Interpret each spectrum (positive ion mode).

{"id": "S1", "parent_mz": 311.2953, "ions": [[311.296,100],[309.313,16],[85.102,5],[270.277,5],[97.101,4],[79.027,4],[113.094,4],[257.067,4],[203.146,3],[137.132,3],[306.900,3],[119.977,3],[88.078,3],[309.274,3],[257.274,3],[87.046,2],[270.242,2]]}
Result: Fragments with one fitting formula: 137.132 C10H17+, 97.101 C7H13+, 85.102 C6H13+. Elutes at 8.1 min.

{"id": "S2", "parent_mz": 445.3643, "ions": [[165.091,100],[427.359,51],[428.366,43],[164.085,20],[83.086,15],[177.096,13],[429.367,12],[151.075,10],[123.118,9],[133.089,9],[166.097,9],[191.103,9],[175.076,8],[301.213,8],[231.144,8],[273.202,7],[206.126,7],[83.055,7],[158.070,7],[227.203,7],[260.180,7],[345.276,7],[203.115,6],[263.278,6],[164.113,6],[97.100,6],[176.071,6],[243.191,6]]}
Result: Best ion formula, uncertain: C29H49O3+. A better scan would help confirm this. (p = 0.88). Elutes at 8.1 min.
Peak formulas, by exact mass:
m/z 83.086 C6H11+
m/z 151.075 C9H11O2+
m/z 165.091 C10H13O2+
m/z 175.076 C11H11O2+
m/z 428.366 C29H48O2+•

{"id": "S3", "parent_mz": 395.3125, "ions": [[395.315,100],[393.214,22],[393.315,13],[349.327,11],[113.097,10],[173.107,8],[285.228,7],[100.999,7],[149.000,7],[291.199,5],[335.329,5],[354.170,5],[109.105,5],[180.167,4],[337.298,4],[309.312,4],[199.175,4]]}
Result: Best ion formula, uncertain: C22H44NaO4+. This ion alone may not settle the call. Elutes at 8.2 min.

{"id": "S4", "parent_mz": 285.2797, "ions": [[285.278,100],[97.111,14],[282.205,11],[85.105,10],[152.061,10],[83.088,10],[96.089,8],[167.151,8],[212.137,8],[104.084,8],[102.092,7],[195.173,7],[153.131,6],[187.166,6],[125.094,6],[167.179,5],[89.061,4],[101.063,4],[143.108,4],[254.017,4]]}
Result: Composition C18H37O2+; not identified further. A better scan would help confirm this. Elutes at 8.2 min.

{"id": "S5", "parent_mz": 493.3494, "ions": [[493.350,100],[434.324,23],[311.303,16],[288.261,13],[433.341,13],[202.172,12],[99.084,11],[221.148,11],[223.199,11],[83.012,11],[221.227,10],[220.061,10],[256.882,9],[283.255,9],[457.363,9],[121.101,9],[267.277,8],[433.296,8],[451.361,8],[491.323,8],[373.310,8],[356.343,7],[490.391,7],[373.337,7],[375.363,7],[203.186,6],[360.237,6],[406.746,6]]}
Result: Best ion formula, uncertain: C27H50NaO6+. A better scan would help confirm this. Elutes at 8.1 min.

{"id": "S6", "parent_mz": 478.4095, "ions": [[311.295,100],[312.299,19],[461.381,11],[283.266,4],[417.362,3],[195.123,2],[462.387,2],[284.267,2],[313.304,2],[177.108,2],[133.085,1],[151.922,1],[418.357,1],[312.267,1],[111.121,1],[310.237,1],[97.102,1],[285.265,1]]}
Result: Composition C26H56NO6+; not identified further. Much of the strong signal is not assigned to this ion. Elutes at 8.2 min.

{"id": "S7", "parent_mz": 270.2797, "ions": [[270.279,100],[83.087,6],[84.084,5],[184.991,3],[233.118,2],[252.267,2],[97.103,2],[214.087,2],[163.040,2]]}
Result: Best ion formula, uncertain: C17H36NO+. Elutes at 8.1 min.

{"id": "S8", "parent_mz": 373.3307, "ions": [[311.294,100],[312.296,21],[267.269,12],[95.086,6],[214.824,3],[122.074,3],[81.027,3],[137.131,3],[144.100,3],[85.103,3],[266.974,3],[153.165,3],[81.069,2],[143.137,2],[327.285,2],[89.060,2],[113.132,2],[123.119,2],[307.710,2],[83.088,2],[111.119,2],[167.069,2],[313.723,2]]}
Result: Best ion formula, uncertain: C22H45O4+. A better scan would help confirm this. (p = 0.82). Elutes at 8.2 min.
Peak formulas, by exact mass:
m/z 267.269 C18H35O+
m/z 311.294 C20H39O2+ (loss of C2H6O2)
Candidates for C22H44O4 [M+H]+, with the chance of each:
0.31 2-(2-hydroxyethoxy)ethyl octadecanoate, CCCCCCCCCCCCCCCCCC(=O)OCCOCCO
0.11 2-(2-hydroxyethoxy)ethyl 16-methylheptadecanoate, CC(C)CCCCCCCCCCCCCCC(=O)OCCOCCO
0.03 2-(2-hydroxyethoxy)ethyl 2-octyldecanoate, CCCCCCCCC(CCCCCCCC)C(=O)OCCOCCO
0.55 not listed

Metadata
Organism: Homo sapiens
Mass spectrometer: maXis impact HD
Sample: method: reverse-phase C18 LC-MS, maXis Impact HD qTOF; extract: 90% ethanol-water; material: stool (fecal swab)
Study: American Gut Phase 1 - Metabolomics
